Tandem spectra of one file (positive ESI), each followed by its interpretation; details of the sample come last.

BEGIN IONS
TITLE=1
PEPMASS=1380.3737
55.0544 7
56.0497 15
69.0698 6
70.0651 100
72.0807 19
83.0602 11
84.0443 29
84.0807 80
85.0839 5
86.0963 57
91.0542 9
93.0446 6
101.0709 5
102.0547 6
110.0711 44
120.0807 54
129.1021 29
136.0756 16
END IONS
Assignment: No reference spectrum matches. Formula: undetermined. By mass alone: 136.0756 C8H10NO+, 129.1021 C6H13N2O+, 120.0807 C8H10N+, 110.0711 C5H8N3+, 102.0547 C4H8NO2+, 93.0446 C5H5N2+, 91.0542 C7H7+, 86.0963 C5H12N+, 84.0807 C5H10N+, 84.0443 C4H6NO+, 83.0602 C4H7N2+, 72.0807 C4H10N+, 70.0651 C4H8N+, 69.0698 C5H9+, 56.0497 C3H6N+, 55.0544 C4H7+. Commonly read as 136.0756 (tyrosine immonium), 120.0807 (phenylalanine immonium), 110.0711 (histidine immonium), though other structures fit. Retention 4.9 min.

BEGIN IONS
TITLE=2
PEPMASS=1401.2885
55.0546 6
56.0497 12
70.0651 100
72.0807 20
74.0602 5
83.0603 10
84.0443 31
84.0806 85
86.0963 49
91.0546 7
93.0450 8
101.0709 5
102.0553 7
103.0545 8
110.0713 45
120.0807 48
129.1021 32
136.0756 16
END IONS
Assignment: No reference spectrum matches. Formula: undetermined. By mass alone: 136.0756 C8H10NO+, 129.1021 C6H13N2O+, 120.0807 C8H10N+, 110.0713 C5H8N3+, 103.0545 C8H7+, 102.0553 C4H8NO2+, 101.0709 C4H9N2O+, 93.0450 C5H5N2+, 91.0546 C7H7+, 86.0963 C5H12N+, 84.0806 C5H10N+, 84.0443 C4H6NO+, 83.0603 C4H7N2+, 74.0602 C3H8NO+, 72.0807 C4H10N+, 70.0651 C4H8N+, 56.0497 C3H6N+, 55.0546 C4H7+. Commonly read as 136.0756 (tyrosine immonium), 120.0807 (phenylalanine immonium), 110.0713 (histidine immonium), though other structures fit. Retention 4.9 min.

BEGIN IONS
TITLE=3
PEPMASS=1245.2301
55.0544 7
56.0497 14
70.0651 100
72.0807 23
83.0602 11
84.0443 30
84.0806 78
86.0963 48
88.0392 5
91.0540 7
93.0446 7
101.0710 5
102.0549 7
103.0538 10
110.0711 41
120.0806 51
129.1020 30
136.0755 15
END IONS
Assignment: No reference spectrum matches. Formula: undetermined. By mass alone: 136.0755 C8H10NO+, 129.1020 C6H13N2O+, 120.0806 C8H10N+, 110.0711 C5H8N3+, 103.0538 C8H7+, 102.0549 C4H8NO2+, 93.0446 C5H5N2+, 91.0540 C7H7+, 88.0392 C3H6NO2+, 86.0963 C5H12N+, 84.0806 C5H10N+, 84.0443 C4H6NO+, 83.0602 C4H7N2+, 72.0807 C4H10N+, 70.0651 C4H8N+, 56.0497 C3H6N+, 55.0544 C4H7+. Commonly read as 136.0755 (tyrosine immonium), 120.0806 (phenylalanine immonium), 110.0711 (histidine immonium), though other structures fit. Retention 4.9 min.

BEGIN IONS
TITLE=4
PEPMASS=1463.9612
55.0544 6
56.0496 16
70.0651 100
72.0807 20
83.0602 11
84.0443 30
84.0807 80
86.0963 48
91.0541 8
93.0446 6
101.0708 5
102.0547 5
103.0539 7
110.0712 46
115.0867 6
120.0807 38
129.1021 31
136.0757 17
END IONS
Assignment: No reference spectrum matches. Formula: undetermined. By mass alone: 136.0757 C8H10NO+, 129.1021 C6H13N2O+, 120.0807 C8H10N+, 115.0867 C5H11N2O+, 110.0712 C5H8N3+, 103.0539 C8H7+, 102.0547 C4H8NO2+, 93.0446 C5H5N2+, 91.0541 C7H7+, 86.0963 C5H12N+, 84.0807 C5H10N+, 84.0443 C4H6NO+, 83.0602 C4H7N2+, 72.0807 C4H10N+, 70.0651 C4H8N+, 56.0496 C3H6N+, 55.0544 C4H7+. Commonly read as 136.0757 (tyrosine immonium), 120.0807 (phenylalanine immonium), 110.0712 (histidine immonium), though other structures fit. Retention 4.9 min.

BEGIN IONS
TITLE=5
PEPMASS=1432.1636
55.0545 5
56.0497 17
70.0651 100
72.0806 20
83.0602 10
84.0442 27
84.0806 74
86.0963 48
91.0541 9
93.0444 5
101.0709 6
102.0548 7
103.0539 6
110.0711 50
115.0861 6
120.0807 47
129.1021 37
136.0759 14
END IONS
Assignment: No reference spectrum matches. Formula: undetermined. By mass alone: 136.0759 C8H10NO+, 129.1021 C6H13N2O+, 120.0807 C8H10N+, 115.0861 C5H11N2O+, 110.0711 C5H8N3+, 103.0539 C8H7+, 102.0548 C4H8NO2+, 101.0709 C4H9N2O+, 93.0444 C5H5N2+, 91.0541 C7H7+, 86.0963 C5H12N+, 84.0806 C5H10N+, 84.0442 C4H6NO+, 83.0602 C4H7N2+, 72.0806 C4H10N+, 70.0651 C4H8N+, 56.0497 C3H6N+. Commonly read as 120.0807 (phenylalanine immonium), 110.0711 (histidine immonium), 86.0963 (leucine or isoleucine immonium), though other structures fit. Retention 4.9 min.

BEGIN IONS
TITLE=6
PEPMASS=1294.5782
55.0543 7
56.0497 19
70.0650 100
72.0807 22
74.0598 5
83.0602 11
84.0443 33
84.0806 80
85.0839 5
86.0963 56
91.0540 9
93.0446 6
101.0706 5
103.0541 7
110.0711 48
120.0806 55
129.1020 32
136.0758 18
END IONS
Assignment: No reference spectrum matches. Formula: undetermined. By mass alone: 136.0758 C8H10NO+, 129.1020 C6H13N2O+, 120.0806 C8H10N+, 110.0711 C5H8N3+, 103.0541 C8H7+, 101.0706 C4H9N2O+, 93.0446 C5H5N2+, 91.0540 C7H7+, 86.0963 C5H12N+, 84.0806 C5H10N+, 84.0443 C4H6NO+, 83.0602 C4H7N2+, 74.0598 C3H8NO+, 72.0807 C4H10N+, 70.0650 C4H8N+, 56.0497 C3H6N+, 55.0543 C4H7+. Commonly read as 136.0758 (tyrosine immonium), 120.0806 (phenylalanine immonium), 110.0711 (histidine immonium), though other structures fit. Retention 4.9 min.

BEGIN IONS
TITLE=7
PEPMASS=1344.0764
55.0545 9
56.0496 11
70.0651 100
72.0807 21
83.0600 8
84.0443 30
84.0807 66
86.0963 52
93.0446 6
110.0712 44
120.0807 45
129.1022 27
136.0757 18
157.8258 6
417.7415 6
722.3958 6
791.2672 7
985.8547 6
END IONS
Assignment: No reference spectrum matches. Formula: undetermined. By mass alone: 136.0757 C8H10NO+, 129.1022 C6H13N2O+, 120.0807 C8H10N+, 110.0712 C5H8N3+, 93.0446 C5H5N2+, 86.0963 C5H12N+, 84.0807 C5H10N+, 84.0443 C4H6NO+, 83.0600 C4H7N2+, 72.0807 C4H10N+, 70.0651 C4H8N+, 56.0496 C3H6N+, 55.0545 C4H7+. Commonly read as 136.0757 (tyrosine immonium), 120.0807 (phenylalanine immonium), 110.0712 (histidine immonium), though other structures fit. Retention 4.9 min.

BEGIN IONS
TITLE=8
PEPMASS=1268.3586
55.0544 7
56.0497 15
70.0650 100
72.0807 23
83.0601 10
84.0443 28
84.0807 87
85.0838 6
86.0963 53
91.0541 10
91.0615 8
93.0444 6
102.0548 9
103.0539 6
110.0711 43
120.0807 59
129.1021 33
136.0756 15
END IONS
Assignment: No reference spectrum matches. Formula: undetermined. By mass alone: 136.0756 C8H10NO+, 129.1021 C6H13N2O+, 120.0807 C8H10N+, 110.0711 C5H8N3+, 103.0539 C8H7+, 102.0548 C4H8NO2+, 93.0444 C5H5N2+, 91.0541 C7H7+, 86.0963 C5H12N+, 84.0807 C5H10N+, 84.0443 C4H6NO+, 83.0601 C4H7N2+, 72.0807 C4H10N+, 70.0650 C4H8N+, 56.0497 C3H6N+, 55.0544 C4H7+. Commonly read as 136.0756 (tyrosine immonium), 120.0807 (phenylalanine immonium), 110.0711 (histidine immonium), though other structures fit. Retention 4.9 min.

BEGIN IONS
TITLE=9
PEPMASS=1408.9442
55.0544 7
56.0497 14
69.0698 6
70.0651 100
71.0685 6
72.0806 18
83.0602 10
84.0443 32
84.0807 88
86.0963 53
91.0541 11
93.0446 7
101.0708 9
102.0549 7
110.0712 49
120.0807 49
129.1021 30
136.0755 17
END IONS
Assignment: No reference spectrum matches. Formula: undetermined. By mass alone: 136.0755 C8H10NO+, 129.1021 C6H13N2O+, 120.0807 C8H10N+, 110.0712 C5H8N3+, 102.0549 C4H8NO2+, 101.0708 C4H9N2O+, 93.0446 C5H5N2+, 91.0541 C7H7+, 86.0963 C5H12N+, 84.0807 C5H10N+, 84.0443 C4H6NO+, 83.0602 C4H7N2+, 72.0806 C4H10N+, 70.0651 C4H8N+, 69.0698 C5H9+, 56.0497 C3H6N+, 55.0544 C4H7+. Commonly read as 136.0755 (tyrosine immonium), 120.0807 (phenylalanine immonium), 110.0712 (histidine immonium), though other structures fit. Retention 4.9 min.

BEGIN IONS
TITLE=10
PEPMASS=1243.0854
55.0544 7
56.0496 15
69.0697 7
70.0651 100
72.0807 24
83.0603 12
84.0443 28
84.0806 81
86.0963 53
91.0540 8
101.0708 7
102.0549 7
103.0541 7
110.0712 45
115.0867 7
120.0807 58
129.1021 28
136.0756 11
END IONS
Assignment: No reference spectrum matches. Formula: undetermined. By mass alone: 136.0756 C8H10NO+, 129.1021 C6H13N2O+, 120.0807 C8H10N+, 115.0867 C5H11N2O+, 110.0712 C5H8N3+, 103.0541 C8H7+, 102.0549 C4H8NO2+, 101.0708 C4H9N2O+, 91.0540 C7H7+, 86.0963 C5H12N+, 84.0806 C5H10N+, 84.0443 C4H6NO+, 83.0603 C4H7N2+, 72.0807 C4H10N+, 70.0651 C4H8N+, 69.0697 C5H9+, 56.0496 C3H6N+, 55.0544 C4H7+. Commonly read as 120.0807 (phenylalanine immonium), 110.0712 (histidine immonium), 86.0963 (leucine or isoleucine immonium), though other structures fit. Retention 4.9 min.

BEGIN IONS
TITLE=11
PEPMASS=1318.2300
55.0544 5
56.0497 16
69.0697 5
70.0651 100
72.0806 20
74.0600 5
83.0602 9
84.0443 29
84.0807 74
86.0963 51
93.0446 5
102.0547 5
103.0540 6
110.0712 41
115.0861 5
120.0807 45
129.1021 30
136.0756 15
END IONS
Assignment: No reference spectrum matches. Formula: undetermined. By mass alone: 136.0756 C8H10NO+, 129.1021 C6H13N2O+, 120.0807 C8H10N+, 115.0861 C5H11N2O+, 110.0712 C5H8N3+, 103.0540 C8H7+, 102.0547 C4H8NO2+, 86.0963 C5H12N+, 84.0807 C5H10N+, 84.0443 C4H6NO+, 83.0602 C4H7N2+, 72.0806 C4H10N+, 70.0651 C4H8N+, 69.0697 C5H9+, 56.0497 C3H6N+, 55.0544 C4H7+. Commonly read as 136.0756 (tyrosine immonium), 120.0807 (phenylalanine immonium), 110.0712 (histidine immonium), though other structures fit. Retention 4.9 min.

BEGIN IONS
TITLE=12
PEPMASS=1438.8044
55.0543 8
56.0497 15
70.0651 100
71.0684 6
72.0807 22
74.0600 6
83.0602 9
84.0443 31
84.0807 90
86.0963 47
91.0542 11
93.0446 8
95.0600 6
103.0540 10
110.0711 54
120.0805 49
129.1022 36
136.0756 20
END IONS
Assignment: Tentative composition C72H113KN13O15+. This ion alone may not settle the call. Confidence 0.73. Retention 4.9 min.
Peak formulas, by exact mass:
  136.0756 C8H10NO+
  129.1022 C6H13N2O+
  120.0805 C8H10N+
  110.0711 C5H8N3+
  103.0540 C8H7+
  95.0600 C5H7N2+
  93.0446 C5H5N2+
  91.0542 C7H7+
  86.0963 C5H12N+
  84.0807 C5H10N+
  84.0443 C4H6NO+
  83.0602 C4H7N2+
  74.0600 C3H8NO+
  72.0807 C4H10N+
  70.0651 C4H8N+
  56.0497 C3H6N+
  55.0543 C4H7+

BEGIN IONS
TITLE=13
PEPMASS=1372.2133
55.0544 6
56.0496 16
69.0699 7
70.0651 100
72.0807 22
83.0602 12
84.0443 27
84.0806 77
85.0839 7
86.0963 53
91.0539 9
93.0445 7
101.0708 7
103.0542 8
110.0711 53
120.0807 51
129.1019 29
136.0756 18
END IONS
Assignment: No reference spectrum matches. Formula: undetermined. By mass alone: 136.0756 C8H10NO+, 129.1019 C6H13N2O+, 120.0807 C8H10N+, 110.0711 C5H8N3+, 103.0542 C8H7+, 101.0708 C4H9N2O+, 93.0445 C5H5N2+, 91.0539 C7H7+, 86.0963 C5H12N+, 84.0806 C5H10N+, 84.0443 C4H6NO+, 83.0602 C4H7N2+, 72.0807 C4H10N+, 70.0651 C4H8N+, 69.0699 C5H9+, 56.0496 C3H6N+, 55.0544 C4H7+. Commonly read as 136.0756 (tyrosine immonium), 120.0807 (phenylalanine immonium), 110.0711 (histidine immonium), though other structures fit. Retention 4.9 min.

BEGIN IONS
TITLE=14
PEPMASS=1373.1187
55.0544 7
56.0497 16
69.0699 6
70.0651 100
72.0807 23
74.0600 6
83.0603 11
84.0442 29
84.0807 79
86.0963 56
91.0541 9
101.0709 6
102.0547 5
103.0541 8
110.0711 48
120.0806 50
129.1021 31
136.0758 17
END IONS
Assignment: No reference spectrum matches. Formula: undetermined. By mass alone: 136.0758 C8H10NO+, 129.1021 C6H13N2O+, 120.0806 C8H10N+, 110.0711 C5H8N3+, 103.0541 C8H7+, 102.0547 C4H8NO2+, 101.0709 C4H9N2O+, 91.0541 C7H7+, 86.0963 C5H12N+, 84.0807 C5H10N+, 84.0442 C4H6NO+, 83.0603 C4H7N2+, 74.0600 C3H8NO+, 72.0807 C4H10N+, 70.0651 C4H8N+, 69.0699 C5H9+, 56.0497 C3H6N+, 55.0544 C4H7+. Commonly read as 136.0758 (tyrosine immonium), 120.0806 (phenylalanine immonium), 110.0711 (histidine immonium), though other structures fit. Retention 4.9 min.

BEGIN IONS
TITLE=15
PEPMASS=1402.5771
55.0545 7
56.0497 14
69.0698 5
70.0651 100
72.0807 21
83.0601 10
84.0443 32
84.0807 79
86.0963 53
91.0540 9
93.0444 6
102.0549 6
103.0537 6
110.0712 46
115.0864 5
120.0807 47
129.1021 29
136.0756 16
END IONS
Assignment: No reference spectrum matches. Formula: undetermined. By mass alone: 136.0756 C8H10NO+, 129.1021 C6H13N2O+, 120.0807 C8H10N+, 110.0712 C5H8N3+, 103.0537 C8H7+, 102.0549 C4H8NO2+, 93.0444 C5H5N2+, 91.0540 C7H7+, 86.0963 C5H12N+, 84.0807 C5H10N+, 84.0443 C4H6NO+, 83.0601 C4H7N2+, 72.0807 C4H10N+, 70.0651 C4H8N+, 69.0698 C5H9+, 56.0497 C3H6N+, 55.0545 C4H7+. Commonly read as 136.0756 (tyrosine immonium), 120.0807 (phenylalanine immonium), 110.0712 (histidine immonium), though other structures fit. Retention 4.9 min.

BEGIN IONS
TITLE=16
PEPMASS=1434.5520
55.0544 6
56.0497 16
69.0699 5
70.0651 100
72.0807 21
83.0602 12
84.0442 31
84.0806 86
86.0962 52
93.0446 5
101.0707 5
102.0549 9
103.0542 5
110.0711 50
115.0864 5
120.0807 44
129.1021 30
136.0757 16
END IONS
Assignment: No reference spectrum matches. Formula: undetermined. By mass alone: 136.0757 C8H10NO+, 129.1021 C6H13N2O+, 120.0807 C8H10N+, 115.0864 C5H11N2O+, 110.0711 C5H8N3+, 103.0542 C8H7+, 102.0549 C4H8NO2+, 101.0707 C4H9N2O+, 93.0446 C5H5N2+, 86.0962 C5H12N+, 84.0806 C5H10N+, 84.0442 C4H6NO+, 83.0602 C4H7N2+, 72.0807 C4H10N+, 70.0651 C4H8N+, 69.0699 C5H9+, 56.0497 C3H6N+, 55.0544 C4H7+. Commonly read as 136.0757 (tyrosine immonium), 120.0807 (phenylalanine immonium), 110.0711 (histidine immonium), though other structures fit. Retention 4.9 min.

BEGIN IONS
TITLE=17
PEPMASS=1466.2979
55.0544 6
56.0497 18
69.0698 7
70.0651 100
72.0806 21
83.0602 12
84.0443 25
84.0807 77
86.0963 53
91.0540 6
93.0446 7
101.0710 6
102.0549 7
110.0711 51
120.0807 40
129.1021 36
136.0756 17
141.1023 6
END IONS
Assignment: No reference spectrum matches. Formula: undetermined. By mass alone: 141.1023 C7H13N2O+, 136.0756 C8H10NO+, 129.1021 C6H13N2O+, 120.0807 C8H10N+, 110.0711 C5H8N3+, 102.0549 C4H8NO2+, 101.0710 C4H9N2O+, 93.0446 C5H5N2+, 91.0540 C7H7+, 86.0963 C5H12N+, 84.0807 C5H10N+, 84.0443 C4H6NO+, 83.0602 C4H7N2+, 72.0806 C4H10N+, 70.0651 C4H8N+, 69.0698 C5H9+, 56.0497 C3H6N+, 55.0544 C4H7+. Commonly read as 136.0756 (tyrosine immonium), 120.0807 (phenylalanine immonium), 110.0711 (histidine immonium), though other structures fit. Retention 4.9 min.

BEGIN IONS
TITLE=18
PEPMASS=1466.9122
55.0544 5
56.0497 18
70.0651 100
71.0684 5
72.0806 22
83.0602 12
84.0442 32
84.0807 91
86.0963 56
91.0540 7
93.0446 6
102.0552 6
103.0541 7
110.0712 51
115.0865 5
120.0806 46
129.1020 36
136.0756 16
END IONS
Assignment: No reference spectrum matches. Formula: undetermined. By mass alone: 136.0756 C8H10NO+, 129.1020 C6H13N2O+, 120.0806 C8H10N+, 115.0865 C5H11N2O+, 110.0712 C5H8N3+, 103.0541 C8H7+, 102.0552 C4H8NO2+, 93.0446 C5H5N2+, 91.0540 C7H7+, 86.0963 C5H12N+, 84.0807 C5H10N+, 84.0442 C4H6NO+, 83.0602 C4H7N2+, 72.0806 C4H10N+, 70.0651 C4H8N+, 56.0497 C3H6N+. Commonly read as 136.0756 (tyrosine immonium), 120.0806 (phenylalanine immonium), 110.0712 (histidine immonium), though other structures fit. Retention 4.9 min.

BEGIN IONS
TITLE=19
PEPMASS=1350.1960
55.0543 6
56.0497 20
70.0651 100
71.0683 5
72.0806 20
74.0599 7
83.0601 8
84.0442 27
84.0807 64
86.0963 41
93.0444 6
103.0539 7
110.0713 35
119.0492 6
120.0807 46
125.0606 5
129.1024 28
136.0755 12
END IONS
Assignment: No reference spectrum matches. Formula: undetermined. By mass alone: 136.0755 C8H10NO+, 129.1024 C6H13N2O+, 120.0807 C8H10N+, 110.0713 C5H8N3+, 103.0539 C8H7+, 93.0444 C5H5N2+, 86.0963 C5H12N+, 84.0807 C5H10N+, 84.0442 C4H6NO+, 83.0601 C4H7N2+, 74.0599 C3H8NO+, 72.0806 C4H10N+, 70.0651 C4H8N+, 56.0497 C3H6N+, 55.0543 C4H7+. Commonly read as 120.0807 (phenylalanine immonium), 110.0713 (histidine immonium), 86.0963 (leucine or isoleucine immonium), though other structures fit. Retention 4.9 min.

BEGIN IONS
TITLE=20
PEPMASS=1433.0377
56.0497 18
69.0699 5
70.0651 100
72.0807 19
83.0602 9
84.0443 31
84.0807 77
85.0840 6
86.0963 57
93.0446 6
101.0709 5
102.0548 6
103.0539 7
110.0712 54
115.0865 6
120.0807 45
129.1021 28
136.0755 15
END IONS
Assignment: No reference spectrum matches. Formula: undetermined. By mass alone: 136.0755 C8H10NO+, 129.1021 C6H13N2O+, 120.0807 C8H10N+, 115.0865 C5H11N2O+, 110.0712 C5H8N3+, 103.0539 C8H7+, 102.0548 C4H8NO2+, 93.0446 C5H5N2+, 86.0963 C5H12N+, 84.0807 C5H10N+, 84.0443 C4H6NO+, 83.0602 C4H7N2+, 72.0807 C4H10N+, 70.0651 C4H8N+, 56.0497 C3H6N+. Commonly read as 120.0807 (phenylalanine immonium), 110.0712 (histidine immonium), 86.0963 (leucine or isoleucine immonium), though other structures fit. Retention 4.9 min.

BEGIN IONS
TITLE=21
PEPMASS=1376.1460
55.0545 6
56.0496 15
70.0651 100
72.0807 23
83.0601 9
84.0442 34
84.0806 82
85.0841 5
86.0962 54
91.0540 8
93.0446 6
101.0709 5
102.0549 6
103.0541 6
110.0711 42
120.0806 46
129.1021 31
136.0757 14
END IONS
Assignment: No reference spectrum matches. Formula: undetermined. By mass alone: 136.0757 C8H10NO+, 129.1021 C6H13N2O+, 120.0806 C8H10N+, 110.0711 C5H8N3+, 103.0541 C8H7+, 102.0549 C4H8NO2+, 101.0709 C4H9N2O+, 93.0446 C5H5N2+, 91.0540 C7H7+, 86.0962 C5H12N+, 84.0806 C5H10N+, 84.0442 C4H6NO+, 83.0601 C4H7N2+, 72.0807 C4H10N+, 70.0651 C4H8N+, 56.0496 C3H6N+, 55.0545 C4H7+. Commonly read as 120.0806 (phenylalanine immonium), 110.0711 (histidine immonium), 86.0962 (leucine or isoleucine immonium), though other structures fit. Retention 5.0 min.

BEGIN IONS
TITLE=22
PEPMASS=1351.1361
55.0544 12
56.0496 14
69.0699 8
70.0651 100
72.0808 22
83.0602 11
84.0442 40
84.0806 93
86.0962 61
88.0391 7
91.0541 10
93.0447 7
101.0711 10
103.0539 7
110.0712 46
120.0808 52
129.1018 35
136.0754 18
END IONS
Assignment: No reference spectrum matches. Formula: undetermined. By mass alone: 136.0754 C8H10NO+, 129.1018 C6H13N2O+, 120.0808 C8H10N+, 110.0712 C5H8N3+, 103.0539 C8H7+, 101.0711 C4H9N2O+, 93.0447 C5H5N2+, 91.0541 C7H7+, 88.0391 C3H6NO2+, 86.0962 C5H12N+, 84.0806 C5H10N+, 84.0442 C4H6NO+, 83.0602 C4H7N2+, 72.0808 C4H10N+, 70.0651 C4H8N+, 69.0699 C5H9+, 56.0496 C3H6N+, 55.0544 C4H7+. Commonly read as 136.0754 (tyrosine immonium), 120.0808 (phenylalanine immonium), 110.0712 (histidine immonium), though other structures fit. Retention 5.0 min.

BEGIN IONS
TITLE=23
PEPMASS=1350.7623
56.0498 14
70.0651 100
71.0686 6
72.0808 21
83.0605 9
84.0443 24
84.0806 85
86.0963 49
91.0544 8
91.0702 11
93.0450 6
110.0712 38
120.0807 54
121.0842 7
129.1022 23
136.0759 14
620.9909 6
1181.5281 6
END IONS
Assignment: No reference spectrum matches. Formula: undetermined. By mass alone: 136.0759 C8H10NO+, 129.1022 C6H13N2O+, 120.0807 C8H10N+, 110.0712 C5H8N3+, 93.0450 C5H5N2+, 91.0544 C7H7+, 86.0963 C5H12N+, 84.0806 C5H10N+, 84.0443 C4H6NO+, 83.0605 C4H7N2+, 72.0808 C4H10N+, 70.0651 C4H8N+, 56.0498 C3H6N+. Commonly read as 120.0807 (phenylalanine immonium), 110.0712 (histidine immonium), 86.0963 (leucine or isoleucine immonium), though other structures fit. Retention 5.0 min.

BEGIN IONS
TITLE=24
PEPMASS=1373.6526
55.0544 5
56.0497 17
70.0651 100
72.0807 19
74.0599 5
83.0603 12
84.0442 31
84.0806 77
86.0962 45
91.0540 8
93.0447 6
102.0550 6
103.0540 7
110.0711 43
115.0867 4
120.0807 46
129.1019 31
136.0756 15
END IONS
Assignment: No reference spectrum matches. Formula: undetermined. By mass alone: 136.0756 C8H10NO+, 129.1019 C6H13N2O+, 120.0807 C8H10N+, 110.0711 C5H8N3+, 103.0540 C8H7+, 102.0550 C4H8NO2+, 93.0447 C5H5N2+, 91.0540 C7H7+, 86.0962 C5H12N+, 84.0806 C5H10N+, 84.0442 C4H6NO+, 83.0603 C4H7N2+, 72.0807 C4H10N+, 70.0651 C4H8N+, 56.0497 C3H6N+. Commonly read as 136.0756 (tyrosine immonium), 120.0807 (phenylalanine immonium), 110.0711 (histidine immonium), though other structures fit. Retention 5.0 min.

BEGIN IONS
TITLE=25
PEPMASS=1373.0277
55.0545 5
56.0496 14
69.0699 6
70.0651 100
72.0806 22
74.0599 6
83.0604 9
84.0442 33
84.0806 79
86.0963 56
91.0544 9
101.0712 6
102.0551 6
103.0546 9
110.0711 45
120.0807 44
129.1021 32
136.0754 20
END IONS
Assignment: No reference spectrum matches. Formula: undetermined. By mass alone: 136.0754 C8H10NO+, 129.1021 C6H13N2O+, 120.0807 C8H10N+, 110.0711 C5H8N3+, 103.0546 C8H7+, 102.0551 C4H8NO2+, 101.0712 C4H9N2O+, 91.0544 C7H7+, 86.0963 C5H12N+, 84.0806 C5H10N+, 84.0442 C4H6NO+, 83.0604 C4H7N2+, 74.0599 C3H8NO+, 72.0806 C4H10N+, 70.0651 C4H8N+, 69.0699 C5H9+, 56.0496 C3H6N+, 55.0545 C4H7+. Commonly read as 136.0754 (tyrosine immonium), 120.0807 (phenylalanine immonium), 110.0711 (histidine immonium), though other structures fit. Retention 5.0 min.

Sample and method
Sample origin: Mus musculus
Instrument: Q Exactive
Genotype: wild type
Material: cecum
Extract: 70% methanol
Study: BAAT knockout mouse metabolome
Keywords: Mouse, bile acid, BAAT
